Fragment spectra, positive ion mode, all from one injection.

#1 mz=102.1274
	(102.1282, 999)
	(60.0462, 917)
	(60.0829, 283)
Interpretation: Ion formula probably C6H16N+. RT = 3.0 min

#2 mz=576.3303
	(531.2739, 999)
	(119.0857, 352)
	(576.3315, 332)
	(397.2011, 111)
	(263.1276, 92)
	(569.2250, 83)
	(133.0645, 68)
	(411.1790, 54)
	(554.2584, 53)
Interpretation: Precursor loses C2H7N to 531.2739. Fragments with one fitting formula: 119.0857 C9H11+. Formula candidates: C35H46NO6+, score 0.42. RT = 3.1 min

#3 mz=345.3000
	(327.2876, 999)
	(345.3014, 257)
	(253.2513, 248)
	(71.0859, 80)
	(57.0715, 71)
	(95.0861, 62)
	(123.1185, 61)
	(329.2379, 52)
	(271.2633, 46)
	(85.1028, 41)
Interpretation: Likely the lipid MG 17:0 (C20H40O4, [M+H]+). RT = 3.2 min.
Peak assignments: m/z 345.3014 precursor; m/z 327.2876 C20H39O3+ loss of H2O; m/z 271.2633 C17H35O2+ loss of C3H6O2; m/z 253.2513 C17H33O+ loss of C3H8O3; m/z 95.0861 C7H11+; m/z 71.0859 C5H11+

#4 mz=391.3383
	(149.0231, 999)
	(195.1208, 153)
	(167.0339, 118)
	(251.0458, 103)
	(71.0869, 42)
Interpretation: Ion formula probably C22H47O5+. A better scan would help confirm this. RT = 2.7 min

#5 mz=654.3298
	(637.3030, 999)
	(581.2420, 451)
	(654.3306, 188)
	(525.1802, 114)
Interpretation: [M+NH4]+ of C33H50O8P2; best candidate, uncertain: CC(C)(C)c1ccc(OP2(=O)OCC3(CO2)COP(=O)(Oc2ccc(C(C)(C)C)cc2C(C)(C)C)OC3)c(C(C)(C)C)c1. RT = 2.8 min.
Possible structures for C33H50O8P2 [M+NH4]+ (probability): CC(C)(C)c1ccc(OP2(=O)OCC3(CO2)COP(=O)(Oc2ccc(C(C)(C)C)cc2C(C)(C)C)OC3)c(C(C)(C)C)c1 (0.63); none of these (0.37)
Peak assignments: m/z 654.3306 precursor; m/z 637.3030 C33H51O8P2+ loss of NH3; m/z 581.2420 C29H43O8P2+ loss of C4H11N; m/z 525.1802 C25H35O8P2+

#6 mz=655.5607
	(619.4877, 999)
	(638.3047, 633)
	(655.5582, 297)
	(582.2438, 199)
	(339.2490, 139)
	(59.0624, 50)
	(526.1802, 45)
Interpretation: The ion is C38H75N2O6+. This ion alone may not settle the call. Some main peaks are unassigned, so the spectrum may be mixed. RT = 2.9 min

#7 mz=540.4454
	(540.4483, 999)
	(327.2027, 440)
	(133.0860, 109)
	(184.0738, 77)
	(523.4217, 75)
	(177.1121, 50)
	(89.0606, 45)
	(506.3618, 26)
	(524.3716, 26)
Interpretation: C28H62NO8+; most likely C28H58O8 as [M+NH4]+. No structure assigned. RT = 2.4 min.
Possible structures for C28H58O8 [M+NH4]+ (probability): CCCCCCCCCCCCCCOCCOCCOCCOCCOCCOCCOCCO (0.41); CCCCCCCCCCCCC(C)OCCOCCOCCOCCOCCOCCOCCO (in silico) (0.06); none of these (0.53)
Peak assignments: m/z 540.4483 precursor; m/z 523.4217 C28H59O8+ loss of NH3; m/z 327.2027 C14H31O8+; m/z 184.0738 C9H12O4+•

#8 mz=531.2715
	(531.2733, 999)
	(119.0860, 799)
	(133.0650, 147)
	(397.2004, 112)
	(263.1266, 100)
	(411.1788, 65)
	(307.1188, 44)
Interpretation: Fragments with one fitting formula: 119.0860 C9H11+. Formula candidates: C26H44O9P+, score 0.34; C33H39O6+, score 0.17. RT = 2.7 min

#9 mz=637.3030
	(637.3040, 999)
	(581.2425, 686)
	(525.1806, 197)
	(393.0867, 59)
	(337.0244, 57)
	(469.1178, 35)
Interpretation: Ion formula probably C33H51O8P2+. This ion alone may not settle the call. RT = 2.6 min.
Peak assignments: m/z 637.3040 precursor; m/z 581.2425 C29H43O8P2+ loss of C4H8; m/z 525.1806 C25H35O8P2+; m/z 469.1178 C21H27O8P2+; m/z 393.0867 C15H23O8P2+

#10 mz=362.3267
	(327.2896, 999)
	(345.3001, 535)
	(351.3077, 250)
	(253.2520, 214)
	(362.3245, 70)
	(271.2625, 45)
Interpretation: Likely the lipid MG 17:0 (C20H40O4, [M+NH4]+). RT = 3.2 min.
Peak assignments: m/z 362.3245 precursor; m/z 345.3001 C20H41O4+ loss of NH3; m/z 327.2896 C20H39O3+ loss of H2O + NH3; m/z 271.2625 C17H35O2+ loss of C3H9NO2; m/z 253.2520 C17H33O+

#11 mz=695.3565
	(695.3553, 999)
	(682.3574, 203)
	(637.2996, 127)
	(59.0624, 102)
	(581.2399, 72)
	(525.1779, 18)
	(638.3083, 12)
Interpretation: Ion formula probably C35H57N2O8P2+. This ion alone may not settle the call. RT = 2.6 min

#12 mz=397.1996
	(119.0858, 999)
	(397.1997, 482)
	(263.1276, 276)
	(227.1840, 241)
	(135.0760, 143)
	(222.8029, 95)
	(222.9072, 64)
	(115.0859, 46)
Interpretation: C24H29O5+; most likely C24H28O5 as [M+H]+. No structure assigned. A better scan would help confirm this. RT = 3.0 min.
Possible structures for C24H30O6 [M+H-H2O]+ (probability): Dimethyldibenzylidene sorbitol, Cc1ccc(C2OC3COC(c4ccc(C)c(C)c4)OC3C(C(O)CO)O2)cc1C (0.17); Cc1ccc(C)c(C2OC3COC(c4cc(C)ccc4C)OC3C(C(O)CO)O2)c1 (0.04); none of these (0.79)
Peak assignments: m/z 397.1997 precursor; m/z 263.1276 C15H19O4+; m/z 119.0858 C9H11+

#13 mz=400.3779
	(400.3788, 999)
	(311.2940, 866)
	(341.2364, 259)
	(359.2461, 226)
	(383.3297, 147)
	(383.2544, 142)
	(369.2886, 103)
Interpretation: The ion is C24H50NO3+. RT = 3.2 min

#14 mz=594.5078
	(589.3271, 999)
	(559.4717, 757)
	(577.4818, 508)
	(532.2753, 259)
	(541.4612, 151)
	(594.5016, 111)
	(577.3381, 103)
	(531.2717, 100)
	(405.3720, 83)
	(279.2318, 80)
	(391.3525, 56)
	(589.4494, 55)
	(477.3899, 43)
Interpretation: Ion formula probably C36H68NO5+. RT = 3.1 min.
Peak assignments: m/z 577.4818 C36H65O5+ loss of NH3; m/z 559.4717 C36H63O4+ loss of H2O + NH3; m/z 541.4612 C36H61O3+ loss of 2 H2O + NH3; m/z 405.3720 C27H49O2+; m/z 279.2318 C18H31O2+

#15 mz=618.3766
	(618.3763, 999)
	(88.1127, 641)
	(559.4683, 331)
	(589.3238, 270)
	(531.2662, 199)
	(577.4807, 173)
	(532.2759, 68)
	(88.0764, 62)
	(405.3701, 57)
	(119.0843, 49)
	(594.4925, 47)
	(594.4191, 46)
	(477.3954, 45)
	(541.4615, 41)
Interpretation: Fragments with one fitting formula: 88.1127 C5H14N+, 88.0764 C4H10NO+. RT = 3.1 min

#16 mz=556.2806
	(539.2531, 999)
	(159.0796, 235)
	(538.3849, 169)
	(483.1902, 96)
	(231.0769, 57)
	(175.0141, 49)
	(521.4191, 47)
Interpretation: Precursor loses NH3 to 539.2531. Formula candidates: C30H39FN3O6+, score 0.15; C33H38N3O5+, score 0.11. RT = 3.0 min

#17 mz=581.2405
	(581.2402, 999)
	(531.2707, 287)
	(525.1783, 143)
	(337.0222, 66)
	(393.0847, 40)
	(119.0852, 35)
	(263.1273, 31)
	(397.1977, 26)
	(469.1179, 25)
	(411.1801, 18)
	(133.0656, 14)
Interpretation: Precursor loses C4H8 to 525.1783. Fragments with one fitting formula: 119.0852 C9H11+. RT = 2.7 min

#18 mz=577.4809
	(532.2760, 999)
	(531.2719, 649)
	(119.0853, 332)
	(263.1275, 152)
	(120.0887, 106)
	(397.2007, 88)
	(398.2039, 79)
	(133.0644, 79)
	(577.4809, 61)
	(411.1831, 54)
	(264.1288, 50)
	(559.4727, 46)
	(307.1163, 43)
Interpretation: Ion formula probably C36H65O5+. A better scan would help confirm this. Some main peaks are unassigned, so the spectrum may be mixed. RT = 3.1 min

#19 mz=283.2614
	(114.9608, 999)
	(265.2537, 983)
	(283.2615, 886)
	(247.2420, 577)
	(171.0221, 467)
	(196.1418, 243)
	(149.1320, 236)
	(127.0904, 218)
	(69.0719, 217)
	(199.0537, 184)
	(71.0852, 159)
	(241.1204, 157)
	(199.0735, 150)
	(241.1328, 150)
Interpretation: Precursor loses 2 H2O to 247.2420. Fragments with one fitting formula: 71.0852 C5H11+. RT = 3.1 min

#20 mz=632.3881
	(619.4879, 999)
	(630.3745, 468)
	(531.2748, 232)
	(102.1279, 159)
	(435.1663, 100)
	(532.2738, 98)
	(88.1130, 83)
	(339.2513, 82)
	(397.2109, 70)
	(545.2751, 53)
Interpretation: Fragments with one fitting formula: 102.1279 C6H16N+, 88.1130 C5H14N+. RT = 3.1 min

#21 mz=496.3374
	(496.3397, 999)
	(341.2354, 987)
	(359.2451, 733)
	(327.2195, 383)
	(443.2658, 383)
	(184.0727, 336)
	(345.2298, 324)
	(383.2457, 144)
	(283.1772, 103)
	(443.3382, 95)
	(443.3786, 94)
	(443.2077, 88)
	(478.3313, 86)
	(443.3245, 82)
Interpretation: Ion formula probably C24H51NO7P+. A better scan would help confirm this. RT = 3.2 min

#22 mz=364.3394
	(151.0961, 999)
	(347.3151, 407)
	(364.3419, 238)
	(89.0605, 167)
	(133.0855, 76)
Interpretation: [M+NH4]+ of C20H42O4; probably 2-[2-(2-tetradecoxyethoxy)ethoxy]ethanol, CCCCCCCCCCCCCCOCCOCCOCCO or a near isomer. Class: Organooxygen compounds. RT = 2.8 min.
Possible structures for C20H42O4 [M+NH4]+ (probability): 2-[2-(2-tetradecoxyethoxy)ethoxy]ethanol, CCCCCCCCCCCCCCOCCOCCOCCO (0.72); none of these (0.28)
Peak assignments: m/z 364.3419 precursor; m/z 347.3151 C20H43O4+ loss of NH3; m/z 151.0961 C6H15O4+

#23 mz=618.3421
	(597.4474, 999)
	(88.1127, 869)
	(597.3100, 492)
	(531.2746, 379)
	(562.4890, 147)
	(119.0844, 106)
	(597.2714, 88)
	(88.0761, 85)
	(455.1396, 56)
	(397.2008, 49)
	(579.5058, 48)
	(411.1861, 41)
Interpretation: Fragments with one fitting formula: 88.1127 C5H14N+, 88.0761 C4H10NO+. RT = 2.9 min

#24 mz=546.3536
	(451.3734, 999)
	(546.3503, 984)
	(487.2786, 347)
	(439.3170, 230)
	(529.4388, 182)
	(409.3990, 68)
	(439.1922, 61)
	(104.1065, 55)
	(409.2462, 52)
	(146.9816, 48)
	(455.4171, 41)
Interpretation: C26H54NNaO7P+; most likely C26H54NO7P as [M+Na]+. No structure assigned. Class: Glycerophospholipids. RT = 3.2 min.
Peak assignments: m/z 546.3503 precursor; m/z 487.2786 C23H45NaO7P+ loss of C3H9N; m/z 451.3734 C26H52NaO4+ loss of H2NO3P; m/z 439.3170 C22H48O6P+; m/z 146.9816 C2H5NaO4P+; m/z 104.1065 C5H14NO+

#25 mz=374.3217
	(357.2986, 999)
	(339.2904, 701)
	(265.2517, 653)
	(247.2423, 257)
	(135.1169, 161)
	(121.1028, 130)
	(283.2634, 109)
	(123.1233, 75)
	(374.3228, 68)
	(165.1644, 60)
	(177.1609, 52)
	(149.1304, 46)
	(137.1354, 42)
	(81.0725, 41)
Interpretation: Fragments with one fitting formula: 165.1644 C12H21+, 135.1169 C10H15+. RT = 3.0 min

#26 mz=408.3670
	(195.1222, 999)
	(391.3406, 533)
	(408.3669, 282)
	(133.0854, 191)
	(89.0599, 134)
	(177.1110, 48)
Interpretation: Tentatively 2-[2-[2-(2-tetradecoxyethoxy)ethoxy]ethoxy]ethanol, CCCCCCCCCCCCCCOCCOCCOCCOCCO or a related isomer (C22H46O5, [M+NH4]+). RT = 2.7 min.
Possible structures for C22H46O5 [M+NH4]+ (probability): 2-[2-[2-(2-tetradecoxyethoxy)ethoxy]ethoxy]ethanol, CCCCCCCCCCCCCCOCCOCCOCCOCCO (0.51); none of these (0.49)
Peak assignments: m/z 408.3669 precursor; m/z 391.3406 C22H47O5+ loss of NH3; m/z 195.1222 C8H19O5+

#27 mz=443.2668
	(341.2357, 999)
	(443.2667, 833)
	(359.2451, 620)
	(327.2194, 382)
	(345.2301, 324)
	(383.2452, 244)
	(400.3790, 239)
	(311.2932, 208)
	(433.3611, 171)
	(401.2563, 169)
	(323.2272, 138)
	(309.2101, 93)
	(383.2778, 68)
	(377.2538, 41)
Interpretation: Ion formula probably C25H41NaO3P+. Possibly formed in the source. RT = 3.2 min

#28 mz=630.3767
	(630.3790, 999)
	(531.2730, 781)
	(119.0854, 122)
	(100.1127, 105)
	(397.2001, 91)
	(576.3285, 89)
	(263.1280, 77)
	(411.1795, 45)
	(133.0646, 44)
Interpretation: Fragments with one fitting formula: 119.0854 C9H11+, 100.1127 C6H14N+. Formula candidates: C32H57NO9P+, score 0.42; C39H52NO6+, score 0.36. RT = 2.9 min

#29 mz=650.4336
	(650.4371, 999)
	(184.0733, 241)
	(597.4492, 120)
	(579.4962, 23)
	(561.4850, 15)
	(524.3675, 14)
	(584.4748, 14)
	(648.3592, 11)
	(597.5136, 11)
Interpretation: A weak lead: PS O-27:1, C33H64NO9P, [M+H]+. A better scan would help confirm this. RT = 2.3 min.
Peak assignments: m/z 650.4371 precursor; m/z 184.0733 C5H15NO4P+

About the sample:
Run type: pooled QC
Data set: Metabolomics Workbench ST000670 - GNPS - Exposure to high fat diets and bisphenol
